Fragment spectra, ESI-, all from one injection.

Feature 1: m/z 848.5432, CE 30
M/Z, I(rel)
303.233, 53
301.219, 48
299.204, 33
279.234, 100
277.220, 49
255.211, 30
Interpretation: Probably PC 38:7, C46H78NO8P, as [M+HCOO]-. A better scan would help confirm this. Observed at 470 s.
Peaks:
- 303.233: C20H31O2-
- 255.211: C19H27-

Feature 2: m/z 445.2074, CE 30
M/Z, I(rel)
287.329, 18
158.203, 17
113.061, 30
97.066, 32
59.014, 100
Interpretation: Best ion formula, uncertain: C21H33O10-. The spectrum may be mixed. Observed at 470 s.
Peaks:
- 113.061: C6H9O2-
- 97.066: C6H9O-
- 59.014: C2H3O2-

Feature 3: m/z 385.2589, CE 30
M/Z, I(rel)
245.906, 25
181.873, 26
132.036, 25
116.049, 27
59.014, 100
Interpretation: Best ion formula, uncertain: C21H37O6-. The spectrum may be mixed. Observed at 472 s.
Peaks:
- 59.014: C2H3O2-

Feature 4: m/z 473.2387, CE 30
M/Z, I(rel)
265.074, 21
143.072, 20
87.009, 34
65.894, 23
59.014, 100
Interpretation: Best ion formula, uncertain: C23H37O10-. Another ion of the same compound would help confirm this. The spectrum may be mixed. Observed at 471 s.
Peaks:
- 87.009: C3H3O3-
- 59.014: C2H3O2-

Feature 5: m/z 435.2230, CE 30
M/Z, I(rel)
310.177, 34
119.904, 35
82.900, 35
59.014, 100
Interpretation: Best ion formula, uncertain: C20H35O10-. Observed at 470 s.

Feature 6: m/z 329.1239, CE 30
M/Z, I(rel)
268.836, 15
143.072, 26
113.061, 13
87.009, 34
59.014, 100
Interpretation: Best ion formula, uncertain: C15H21O8-. A better scan would help confirm this. The spectrum may be mixed. Observed at 472 s.
Peaks:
- 143.072: C7H11O3- (loss of C8H10O5)
- 113.061: C6H9O2-
- 87.009: C3H3O3-
- 59.014: C2H3O2-

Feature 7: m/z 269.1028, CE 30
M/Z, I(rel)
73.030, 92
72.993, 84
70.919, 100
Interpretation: Best ion formula, uncertain: C13H17O6-. The spectrum may be mixed. Observed at 470 s.
Peaks:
- 73.030: C3H5O2- (loss of C10H12O4)
- 72.993: C2HO3- (loss of C11H16O3)

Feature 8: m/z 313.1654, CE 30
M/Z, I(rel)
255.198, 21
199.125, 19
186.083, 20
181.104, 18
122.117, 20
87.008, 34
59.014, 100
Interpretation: Best ion formula, uncertain: C16H25O6-. A better scan would help confirm this. The spectrum may be mixed. Observed at 472 s.
Peaks:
- 87.008: C3H3O3-
- 59.014: C2H3O2-

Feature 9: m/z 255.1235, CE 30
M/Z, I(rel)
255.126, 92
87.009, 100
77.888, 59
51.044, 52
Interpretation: Best ion formula, uncertain: C13H19O5-. A better scan would help confirm this. The spectrum may be mixed. Observed at 471 s.

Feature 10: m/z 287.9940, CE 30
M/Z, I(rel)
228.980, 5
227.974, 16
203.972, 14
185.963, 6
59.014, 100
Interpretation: Losses from the precursor: C2H4O2 to 227.974. Ranked ion formulas (unconfirmed): C6H11NO8PS- 0.21. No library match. Observed at 471 s.

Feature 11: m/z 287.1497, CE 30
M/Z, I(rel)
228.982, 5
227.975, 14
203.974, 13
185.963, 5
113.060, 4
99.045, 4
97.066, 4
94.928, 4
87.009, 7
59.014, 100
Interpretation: Best ion formula, uncertain: C14H23O6-. The spectrum may be mixed. Observed at 471 s.
Peaks:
- 113.060: C6H9O2- (loss of C8H14O4)
- 97.066: C6H9O- (loss of C8H14O5)
- 87.009: C3H3O3-
- 59.014: C2H3O2-

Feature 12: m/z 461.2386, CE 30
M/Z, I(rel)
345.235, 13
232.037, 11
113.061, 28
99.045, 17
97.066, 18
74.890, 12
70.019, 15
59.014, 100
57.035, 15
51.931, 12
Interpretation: Best ion formula, uncertain: C22H37O10-. The spectrum may be mixed. Observed at 470 s.
Peaks:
- 232.037: C12H8O5-•
- 113.061: C6H9O2-
- 99.045: C5H7O2-
- 97.066: C6H9O-
- 59.014: C2H3O2-
- 57.035: C3H5O-

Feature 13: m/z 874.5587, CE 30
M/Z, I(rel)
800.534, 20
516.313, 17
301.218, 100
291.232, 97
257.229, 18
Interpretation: Likely formula C48H80NO8P ([M+HCOO]-, ion C49H81NO10P-). Observed at 471 s.

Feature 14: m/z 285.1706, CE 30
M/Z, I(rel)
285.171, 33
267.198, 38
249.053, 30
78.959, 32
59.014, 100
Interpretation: Best ion formula, uncertain: C15H25O5-. A better scan would help confirm this. The spectrum may be mixed. Observed at 472 s.
Peaks:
- 285.171: C15H25O5- (precursor)
- 59.014: C2H3O2-

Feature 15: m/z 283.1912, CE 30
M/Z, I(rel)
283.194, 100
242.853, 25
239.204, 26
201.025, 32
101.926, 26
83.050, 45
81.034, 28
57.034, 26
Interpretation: Best ion formula, uncertain: C16H27O4-. The spectrum may be mixed. Observed at 470 s.

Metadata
Organism or sample type: Caenorhabditis elegans
Acquired on: Thermo Orbitrap ID-X Tribrid
Material: whole worms (day 1 adults)
Genotype: wild type
Method: negative mode lipidomics, C18
Time: day 1 adult
Medium: NGM plates with OP50, 51 mM NaCl
This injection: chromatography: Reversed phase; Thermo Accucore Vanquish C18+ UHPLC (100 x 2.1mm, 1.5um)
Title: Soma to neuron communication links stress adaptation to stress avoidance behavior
